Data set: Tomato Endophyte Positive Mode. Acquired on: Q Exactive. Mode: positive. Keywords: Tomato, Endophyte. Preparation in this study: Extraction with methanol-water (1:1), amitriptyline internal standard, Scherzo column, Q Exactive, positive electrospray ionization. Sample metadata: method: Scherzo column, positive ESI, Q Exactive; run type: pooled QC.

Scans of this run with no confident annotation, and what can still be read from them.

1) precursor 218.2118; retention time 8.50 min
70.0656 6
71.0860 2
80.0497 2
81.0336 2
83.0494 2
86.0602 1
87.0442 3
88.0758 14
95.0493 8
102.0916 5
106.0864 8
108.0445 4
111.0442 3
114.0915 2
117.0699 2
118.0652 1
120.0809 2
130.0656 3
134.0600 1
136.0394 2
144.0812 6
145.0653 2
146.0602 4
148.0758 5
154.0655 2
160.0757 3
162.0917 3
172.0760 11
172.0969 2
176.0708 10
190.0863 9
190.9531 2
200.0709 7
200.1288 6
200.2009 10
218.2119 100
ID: The ion is C12H28NO2+.

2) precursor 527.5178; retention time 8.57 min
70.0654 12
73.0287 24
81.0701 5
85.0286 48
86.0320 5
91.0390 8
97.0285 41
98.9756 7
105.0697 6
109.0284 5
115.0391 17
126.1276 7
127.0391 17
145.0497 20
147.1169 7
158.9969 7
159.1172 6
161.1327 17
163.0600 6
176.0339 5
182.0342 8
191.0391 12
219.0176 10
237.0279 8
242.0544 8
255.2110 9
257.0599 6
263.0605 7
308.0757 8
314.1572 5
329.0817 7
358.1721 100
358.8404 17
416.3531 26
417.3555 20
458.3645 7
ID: Fragments with one fitting formula: 161.1327 C12H17+, 159.1172 C12H15+, 147.1169 C11H15+, 127.0391 C6H7O3+, 126.1276 C8H16N+, 115.0391 C5H7O3+, 109.0284 C6H5O2+, 105.0697 C8H9+, 97.0285 C5H5O2+, 91.0390 C3H7O3+, 85.0286 C4H5O2+, 81.0701 C6H9+, 73.0287 C3H5O2+, 70.0654 C4H8N+.

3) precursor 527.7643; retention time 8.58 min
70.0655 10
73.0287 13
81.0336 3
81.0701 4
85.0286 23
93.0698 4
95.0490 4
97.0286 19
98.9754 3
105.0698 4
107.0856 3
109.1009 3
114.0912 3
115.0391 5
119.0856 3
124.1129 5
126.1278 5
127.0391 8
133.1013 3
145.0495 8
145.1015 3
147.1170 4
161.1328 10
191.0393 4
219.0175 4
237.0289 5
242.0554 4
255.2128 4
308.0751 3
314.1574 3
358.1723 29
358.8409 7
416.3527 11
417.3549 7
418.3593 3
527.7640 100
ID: Fragments with one fitting formula: 161.1328 C12H17+, 147.1170 C11H15+, 145.1015 C11H13+, 133.1013 C10H13+, 127.0391 C6H7O3+, 126.1278 C8H16N+, 124.1129 C8H14N+, 119.0856 C9H11+, 115.0391 C5H7O3+, 109.1009 C8H13+, 107.0856 C8H11+, 105.0698 C8H9+, 97.0286 C5H5O2+, 93.0698 C7H9+, 85.0286 C4H5O2+, 81.0701 C6H9+, 81.0336 C5H5O+, 73.0287 C3H5O2+, 70.0655 C4H8N+.

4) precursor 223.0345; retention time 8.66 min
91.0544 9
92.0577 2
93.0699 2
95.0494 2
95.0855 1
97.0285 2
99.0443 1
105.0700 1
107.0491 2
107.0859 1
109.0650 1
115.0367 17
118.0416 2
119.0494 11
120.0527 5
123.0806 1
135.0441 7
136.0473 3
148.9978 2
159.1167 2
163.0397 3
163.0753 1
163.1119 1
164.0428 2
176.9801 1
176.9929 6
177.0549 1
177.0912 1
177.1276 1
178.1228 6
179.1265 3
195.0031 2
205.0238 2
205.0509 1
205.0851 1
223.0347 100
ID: Ion formula probably C5H13NaO6P+. A better scan would help confirm this.

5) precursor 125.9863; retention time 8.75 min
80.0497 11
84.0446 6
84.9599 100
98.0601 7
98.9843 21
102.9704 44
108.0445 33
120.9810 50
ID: Reads as calcium adduct ion (CaC3H4NO2+).

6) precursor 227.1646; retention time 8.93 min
71.0495 18 C4H7O+
81.0700 16 C6H9+
85.0650 9 C5H9O+
93.0700 12 C7H9+
95.0494 6 C6H7O+
95.0856 16 C7H11+
97.0647 9 C6H9O+
99.0440 14 C5H7O2+
99.0805 16 C6H11O+
100.1121 11
105.0701 8 C8H9+
107.0856 18 C8H11+
109.0649 12 C7H9O+
109.1013 100 C8H13+
111.0806 6 C7H11O+
119.0859 7 C9H11+
121.1014 18 C9H13+
123.0806 51 C8H11O+
123.1167 13 C9H15+
125.0963 33 C8H13O+
127.0756 10 C7H11O2+
127.1120 22 C8H15O+
131.0855 6 C10H11+ loss of C3H12O3
133.1012 15 C10H13+ loss of C3H10O3
135.0804 9
149.0962 6 C10H13O+ loss of C3H10O2
149.1325 13 C11H17+ loss of C2H6O3
151.1120 54 C10H15O+ loss of C3H8O2
167.0699 7
167.1431 7 C11H19O+ loss of C2H4O2
169.1224 12 C10H17O2+ loss of C3H6O
173.1323 13 C13H17+ loss of 3 H2O
191.1432 20 C13H19O+ loss of 2 H2O
209.0813 5
209.1534 34 C13H21O2+ loss of H2O
210.0767 6
ID: Ion C13H23O3+, likely [M+H]+ of C13H22O3; structure open.
Candidates for C13H22O3 [M+H]+, with the chance of each: 6,6-dimethyl-2,5,10-undecanetrione, CC(=O)CCCC(C)(C)C(=O)CCC(C)=O, p=0.19 | other, p=0.81

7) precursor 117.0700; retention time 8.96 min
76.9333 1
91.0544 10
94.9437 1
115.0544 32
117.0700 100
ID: The ion is C9H9+.

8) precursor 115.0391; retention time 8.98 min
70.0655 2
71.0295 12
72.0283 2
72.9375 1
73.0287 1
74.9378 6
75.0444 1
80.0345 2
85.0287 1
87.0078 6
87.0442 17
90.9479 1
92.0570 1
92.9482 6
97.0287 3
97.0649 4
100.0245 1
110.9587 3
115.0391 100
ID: Ion C5H7O3+, likely [M+H]+ of C5H6O3; structure open.

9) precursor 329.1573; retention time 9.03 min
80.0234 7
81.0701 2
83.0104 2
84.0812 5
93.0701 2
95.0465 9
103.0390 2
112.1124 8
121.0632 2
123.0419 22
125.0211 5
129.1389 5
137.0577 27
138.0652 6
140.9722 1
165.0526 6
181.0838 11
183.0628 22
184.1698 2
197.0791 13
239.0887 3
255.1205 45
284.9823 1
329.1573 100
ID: Fragments with one fitting formula: 129.1389 C7H17N2+, 112.1124 C7H14N+, 84.0812 C5H10N+.

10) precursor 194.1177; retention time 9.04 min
80.0497 16 C5H6N+
86.0602 4
87.0442 48 C4H7O2+
98.0602 10 C5H8NO+ loss of C6H8O
106.0654 5 C7H8N+ loss of C4H8O2
107.0493 13 C7H7O+ loss of C4H9NO
108.0445 41 C6H6NO+ loss of C5H10O
118.0652 3
120.0809 7 C8H10N+ loss of C3H6O2
134.0602 4
135.0442 99 C8H7O2+ loss of C3H9N
136.0758 37 C8H10NO+ loss of C3H6O
148.0759 19 C9H10NO+ loss of C2H6O
152.0707 5 C8H10NO2+ loss of C3H6
164.0708 6 C9H10NO2+ loss of C2H6
166.0865 59 C9H12NO2+ loss of C2H4
176.0707 7
189.0071 3
194.1177 100 C11H16NO2+ precursor
ID: Ion C11H16NO2+, likely [M+H]+ of C11H15NO2; structure open.
Candidates, with the chance of each: isoproterenol, CC(C)NCC(O)c1ccc(O)c(O)c1 as [M+H-H2O]+, p=0.05 | 2-phenyl-2-(propylamino)acetic acid, CCCNC(C(=O)O)c1ccccc1 as [M+H]+, p=0.05 | 2-phenyl-2-(propan-2-ylamino)acetic acid, CC(C)NC(C(=O)O)c1ccccc1 as [M+H]+, p=0.03 | other, p=0.87

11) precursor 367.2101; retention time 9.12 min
81.0702 1
95.0854 1
107.0857 1
123.0421 2 C5H8NaO2+
123.0809 1 C8H11O+
167.0686 1 C7H12NaO3+
195.0998 1
209.0784 1 C9H14NaO4+
209.1155 1
223.0942 1
237.1098 1
251.1257 15 C12H20NaO4+
265.1416 1 C13H22NaO4+
291.1570 2 C15H24NaO4+ loss of C3H8O2
293.1369 2 C14H22NaO5+ loss of C4H10O
307.1529 1 C15H24NaO5+ loss of C3H8O
309.1306 2 C14H22NaO6+ loss of C4H10
309.1680 7 C15H26NaO5+ loss of C3H6O
335.0911 1
349.1627 1
349.1997 12 C18H30NaO5+ loss of H2O
367.2109 100 C18H32NaO6+ precursor
ID: Ion C18H32NaO6+, likely [M+Na]+ of C18H32O6; structure open.

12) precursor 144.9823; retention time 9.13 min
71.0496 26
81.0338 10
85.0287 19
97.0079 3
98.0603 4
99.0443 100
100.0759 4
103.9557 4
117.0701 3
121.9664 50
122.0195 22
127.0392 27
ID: Reads as inorganic or metal-containing ion. A better scan would help confirm this.

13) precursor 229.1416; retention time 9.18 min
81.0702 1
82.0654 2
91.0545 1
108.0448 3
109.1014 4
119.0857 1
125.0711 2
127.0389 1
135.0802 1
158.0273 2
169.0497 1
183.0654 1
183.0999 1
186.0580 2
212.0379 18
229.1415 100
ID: Fragments with one fitting formula: 82.0654 C5H8N+.

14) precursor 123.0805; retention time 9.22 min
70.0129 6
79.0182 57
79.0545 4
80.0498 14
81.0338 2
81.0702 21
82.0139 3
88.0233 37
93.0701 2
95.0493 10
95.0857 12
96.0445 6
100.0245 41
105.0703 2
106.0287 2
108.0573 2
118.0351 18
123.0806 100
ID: Ion C8H11O+, likely [M+H]+ of C8H10O; structure open.

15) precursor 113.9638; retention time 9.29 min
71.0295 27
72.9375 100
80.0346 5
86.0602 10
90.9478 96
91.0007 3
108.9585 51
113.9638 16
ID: Reads as iron adduct ion (FeC2H4NO+).
